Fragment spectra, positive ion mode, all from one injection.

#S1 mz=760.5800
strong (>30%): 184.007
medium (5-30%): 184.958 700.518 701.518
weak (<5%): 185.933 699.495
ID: Tentative composition C42H81NO8P+. What was isolated is the M+2 isotope of that ion. It comes off at 3277 s.

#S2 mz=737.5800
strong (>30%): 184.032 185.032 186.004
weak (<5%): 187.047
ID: A weak lead: PE 34:0, C39H78NO8P, [M+NH4]+. It comes off at 3311 s.

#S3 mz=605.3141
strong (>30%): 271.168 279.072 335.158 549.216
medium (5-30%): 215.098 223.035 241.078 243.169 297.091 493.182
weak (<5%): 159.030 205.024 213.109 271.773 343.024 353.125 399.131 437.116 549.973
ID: Composition C33H51O6P2+; not identified further. This scan alone may not settle the call. It comes off at 3360 s.

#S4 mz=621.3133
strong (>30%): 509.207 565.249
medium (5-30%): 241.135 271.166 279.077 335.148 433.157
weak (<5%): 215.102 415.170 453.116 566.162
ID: C33H51O7P2+; most likely C33H50O7P2 as [M+H]+. No structure assigned. This scan alone may not settle the call. It comes off at 3371 s.
Possible structures for C33H50O7P2 [M+H]+ (probability): 0.29 CC(C)(C)c1ccc(OP2OCC3(CO2)COP(=O)(Oc2ccc(C(C)(C)C)cc2C(C)(C)C)OC3)c(C(C)(C)C)c1 | 0.03 CC(C)(C)c1ccc(OP2(=O)OCC3(CO2)COP(=O)(c2ccc(C(C)(C)C)cc2C(C)(C)C)OC3)c(C(C)(C)C)c1 (in silico) | 0.68 something else

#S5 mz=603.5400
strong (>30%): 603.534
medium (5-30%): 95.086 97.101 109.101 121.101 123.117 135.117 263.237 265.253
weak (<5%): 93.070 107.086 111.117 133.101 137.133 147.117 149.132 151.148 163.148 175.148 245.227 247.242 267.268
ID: Small ions: 123.117 C9H15+, 109.101 C8H13+, 95.086 C7H11+. It comes off at 3371 s.

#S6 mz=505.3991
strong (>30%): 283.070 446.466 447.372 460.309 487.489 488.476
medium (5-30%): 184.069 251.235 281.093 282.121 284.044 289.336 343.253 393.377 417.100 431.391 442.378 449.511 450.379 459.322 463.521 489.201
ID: Tentative composition C30H53N2O4+. This scan alone may not settle the call. Much of the strong signal is not assigned to this ion. It comes off at 3394 s.

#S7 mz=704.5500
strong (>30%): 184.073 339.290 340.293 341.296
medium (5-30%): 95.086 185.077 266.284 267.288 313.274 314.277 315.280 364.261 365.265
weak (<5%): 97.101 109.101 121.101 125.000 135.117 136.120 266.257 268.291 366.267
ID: A weak lead: PE O-34:2, C39H76NO7P, [M+H]+. What was isolated is the M+2 isotope of that ion. It comes off at 3418 s.

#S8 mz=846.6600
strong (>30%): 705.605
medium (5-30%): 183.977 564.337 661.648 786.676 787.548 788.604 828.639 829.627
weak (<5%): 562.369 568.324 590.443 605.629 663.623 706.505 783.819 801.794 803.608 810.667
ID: Tentative composition C54H88NO6+. It comes off at 3420 s.

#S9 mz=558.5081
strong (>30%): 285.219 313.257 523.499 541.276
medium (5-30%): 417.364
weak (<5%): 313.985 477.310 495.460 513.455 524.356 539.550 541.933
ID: Tentative composition C33H68NO5+. It comes off at 3422 s.

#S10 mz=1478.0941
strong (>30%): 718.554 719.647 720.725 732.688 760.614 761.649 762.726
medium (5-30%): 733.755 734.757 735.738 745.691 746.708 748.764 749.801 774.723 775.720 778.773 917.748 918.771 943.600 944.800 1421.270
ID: Tentative composition C82H156N2NaO14P2+. This ion alone may not settle the call. Much of the strong signal is not assigned to this ion. It comes off at 3427 s.

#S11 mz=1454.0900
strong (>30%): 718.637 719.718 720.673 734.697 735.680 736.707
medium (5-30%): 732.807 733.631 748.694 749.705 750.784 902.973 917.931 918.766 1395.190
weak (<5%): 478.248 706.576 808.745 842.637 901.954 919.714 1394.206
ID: Tentative composition C80H156N2NaO14P2+. This ion alone may not settle the call. Much of the strong signal is not assigned to this ion. It comes off at 3437 s.

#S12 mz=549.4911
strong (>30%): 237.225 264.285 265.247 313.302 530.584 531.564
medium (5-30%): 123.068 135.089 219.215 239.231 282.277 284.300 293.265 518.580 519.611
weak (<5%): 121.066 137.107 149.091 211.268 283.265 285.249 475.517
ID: Tentative composition C35H65O4+. This scan alone may not settle the call. Much of the strong signal is not assigned to this ion. It comes off at 3456 s.

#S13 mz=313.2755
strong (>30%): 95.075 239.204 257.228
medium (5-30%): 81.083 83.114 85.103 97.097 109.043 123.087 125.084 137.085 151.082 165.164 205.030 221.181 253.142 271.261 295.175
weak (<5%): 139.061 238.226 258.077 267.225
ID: Composition C19H37O3+; not identified further. This scan alone may not settle the call. Much of the strong signal is not assigned to this ion. It comes off at 3460 s.

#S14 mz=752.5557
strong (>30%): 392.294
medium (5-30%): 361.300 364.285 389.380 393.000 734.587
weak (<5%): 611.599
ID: Main product ions: 389.380 C27H49O+, 364.285 C22H38NO3+. Tentative composition C43H79NO7P+. It comes off at 3464 s.

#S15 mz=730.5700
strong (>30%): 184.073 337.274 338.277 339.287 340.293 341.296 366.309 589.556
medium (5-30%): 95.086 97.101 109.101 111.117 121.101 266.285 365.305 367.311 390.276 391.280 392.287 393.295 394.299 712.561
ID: Small ions: 111.117 C8H15+, 97.101 C7H13+, 95.086 C7H11+. It comes off at 3476 s.

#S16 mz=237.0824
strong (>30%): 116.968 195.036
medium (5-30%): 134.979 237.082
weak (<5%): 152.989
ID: Likely calcium adduct ion: CaC8H21O3S+. It comes off at 3482 s.

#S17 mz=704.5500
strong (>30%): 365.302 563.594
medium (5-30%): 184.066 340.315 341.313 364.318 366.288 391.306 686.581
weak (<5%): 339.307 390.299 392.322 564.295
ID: Tentative composition C39H77NO7P+. What was isolated is the M+2 isotope of that ion. It comes off at 3484 s.

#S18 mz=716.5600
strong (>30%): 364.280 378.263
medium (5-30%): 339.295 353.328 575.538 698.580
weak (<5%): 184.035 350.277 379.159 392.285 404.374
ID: Tentative composition C40H79NO7P+. It comes off at 3512 s.

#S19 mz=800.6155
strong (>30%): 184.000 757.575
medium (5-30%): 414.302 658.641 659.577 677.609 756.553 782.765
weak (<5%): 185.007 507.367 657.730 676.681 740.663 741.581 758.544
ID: Tentative composition C45H87NO8P+. It comes off at 3513 s.

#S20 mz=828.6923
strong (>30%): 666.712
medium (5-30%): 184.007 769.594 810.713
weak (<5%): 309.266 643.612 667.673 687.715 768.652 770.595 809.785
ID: Probably HexCer 42:1;O3, C48H93NO9, as [M+H]+. This scan alone may not settle the call. It comes off at 3529 s.

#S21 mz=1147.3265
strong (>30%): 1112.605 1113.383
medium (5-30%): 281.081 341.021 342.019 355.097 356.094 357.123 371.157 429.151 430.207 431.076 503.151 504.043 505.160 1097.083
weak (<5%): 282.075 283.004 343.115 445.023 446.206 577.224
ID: Peaks explained: 505.160 C39H21O+, 371.157 C14H27O11+, 355.097 C23H15O4+, 281.081 C17H13O4+. Tentative composition C54H60NaO26+. Much of the strong signal is not assigned to this ion. It comes off at 3540 s.

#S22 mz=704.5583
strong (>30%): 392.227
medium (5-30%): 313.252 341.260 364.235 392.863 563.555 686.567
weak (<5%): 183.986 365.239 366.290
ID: Composition C39H79NO7P+; not identified further. This scan alone may not settle the call. Much of the strong signal is not assigned to this ion. It comes off at 3598 s.

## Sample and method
Organism or sample type: Mus musculus
Acquired on: LTQ Orbitrap Velos
Sample metadata: method: lipidomics LC-MS/MS positive mode, LTQ Orbitrap Velos; material: lung; time: 2 days
Dataset: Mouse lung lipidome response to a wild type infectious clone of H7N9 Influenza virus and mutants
